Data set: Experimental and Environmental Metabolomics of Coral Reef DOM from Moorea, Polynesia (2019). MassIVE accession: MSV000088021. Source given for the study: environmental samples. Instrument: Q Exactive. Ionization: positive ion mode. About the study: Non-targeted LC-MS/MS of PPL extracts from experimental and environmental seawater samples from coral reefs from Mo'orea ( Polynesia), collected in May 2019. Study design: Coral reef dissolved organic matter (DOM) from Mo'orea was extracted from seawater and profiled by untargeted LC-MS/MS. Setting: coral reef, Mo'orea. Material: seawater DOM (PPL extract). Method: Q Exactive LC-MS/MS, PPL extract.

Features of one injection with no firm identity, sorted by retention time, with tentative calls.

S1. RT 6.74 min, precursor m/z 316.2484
(81.0701, 0.06) C6H9+
(85.0650, 0.04)
(93.0699, 0.04)
(95.0493, 0.03)
(95.0856, 0.04) C7H11+
(97.0649, 0.05) C6H9O+
(98.0965, 0.17) C6H12N+
(99.0441, 0.19) C5H7O2+
(107.0855, 0.06) C8H11+
(109.0649, 0.07) C7H9O+
(109.1011, 0.03)
(113.0598, 0.04) C6H9O2+
(114.0916, 0.09) C6H12NO+
(116.1071, 0.06) C6H14NO+
(119.0856, 0.04) C9H11+ (loss of C8H23NO4)
(121.1012, 0.04)
(123.0805, 0.05) C8H11O+ (loss of C9H23NO3)
(125.0962, 0.19) C8H13O+ (loss of C9H21NO3)
(133.1014, 0.04)
(137.0963, 0.03)
(153.0910, 0.04)
(155.1067, 0.04)
(156.1385, 0.30) C9H18NO+ (loss of C8H16O3)
(165.0913, 0.05) C10H13O2+ (loss of C7H21NO2)
(167.1067, 0.06) C10H15O2+ (loss of C7H19NO2)
(174.1490, 1.00) C9H20NO2+ (loss of C8H14O2)
(181.1225, 0.07)
(183.1027, 0.08)
(183.1381, 0.58) C11H19O2+ (loss of C6H15NO2)
(221.1176, 0.03)
(235.1693, 0.05) C15H23O2+ (loss of C2H11NO2)
(263.1648, 0.06)
(281.1395, 0.07)
(281.1756, 0.06)
(299.1495, 0.04)
(316.2497, 0.45) C17H34NO4+ (precursor)
What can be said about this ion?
Best ion formula, uncertain: C17H34NO4+. Estimated probability 0.84.

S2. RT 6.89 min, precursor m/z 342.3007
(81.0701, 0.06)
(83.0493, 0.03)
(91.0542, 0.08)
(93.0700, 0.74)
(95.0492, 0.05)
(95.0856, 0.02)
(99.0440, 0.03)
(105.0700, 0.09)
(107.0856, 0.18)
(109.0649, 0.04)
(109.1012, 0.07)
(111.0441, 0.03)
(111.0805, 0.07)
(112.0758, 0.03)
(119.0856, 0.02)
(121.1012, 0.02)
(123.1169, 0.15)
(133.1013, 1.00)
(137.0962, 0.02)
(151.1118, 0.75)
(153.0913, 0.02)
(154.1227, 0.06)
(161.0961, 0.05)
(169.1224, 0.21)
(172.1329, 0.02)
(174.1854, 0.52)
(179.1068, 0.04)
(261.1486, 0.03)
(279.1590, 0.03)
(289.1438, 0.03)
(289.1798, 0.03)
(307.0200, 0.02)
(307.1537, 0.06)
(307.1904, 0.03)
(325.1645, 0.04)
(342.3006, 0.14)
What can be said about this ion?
Ranked ion formulas (unconfirmed): C20H40NO3+, score 0.86. The first would be C20H39NO3 as [M+H]+. Assuming C20H40NO3+: fragments: 179.1068 C11H15O2+, 174.1854 C10H24NO+, 169.1224 C10H17O2+, 161.0961 C11H13O+, 154.1227 C9H16NO+, 151.1118 C10H15O+, 133.1013 C10H13+, 123.1169 C9H15+, 111.0805 C7H11O+, 109.1012 C8H13+, 109.0649 C7H9O+, 107.0856 C8H11+, 105.0700 C8H9+, 95.0492 C6H7O+, 93.0700 C7H9+, 91.0542 C7H7+, 81.0701 C6H9+. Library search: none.

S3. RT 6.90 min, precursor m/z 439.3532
(85.0650, 0.03) C5H9O+
(90.0915, 0.09) C4H12NO+
(93.0700, 0.02) C7H9+
(95.0494, 0.02)
(95.0859, 0.02)
(96.0809, 0.05) C6H10N+
(97.0651, 0.01)
(99.0443, 0.02) C5H7O2+
(105.0702, 0.02)
(107.0857, 0.02) C8H11+
(109.0651, 0.03) C7H9O+
(109.1014, 0.02) C8H13+
(114.0915, 0.10) C6H12NO+
(119.0858, 0.03) C9H11+
(121.0650, 0.01)
(121.1014, 0.01)
(123.0805, 0.02) C8H11O+
(126.0917, 0.02)
(137.0962, 0.15) C9H13O+
(139.0755, 0.01)
(140.1071, 0.06) C8H14NO+
(145.1015, 0.01)
(149.0966, 0.02)
(153.0914, 0.01)
(159.1173, 0.02)
(165.0914, 0.02) C10H13O2+
(166.0946, 0.01)
(172.1698, 0.37) C10H22NO+
(174.1852, 0.03) C10H24NO+
(175.1889, 0.02)
(244.1911, 0.03) C13H26NO3+ (loss of C12H21NO)
(250.1805, 0.44) C15H24NO2+ (loss of C10H23NO2)
(266.1756, 0.02)
(268.1911, 0.13) C15H26NO3+ (loss of C10H21NO)
(312.2173, 0.01)
(439.3536, 1.00) C25H47N2O4+ (precursor)
Which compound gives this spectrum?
Best ion formula, uncertain: C25H47N2O4+. Estimated probability 0.72.
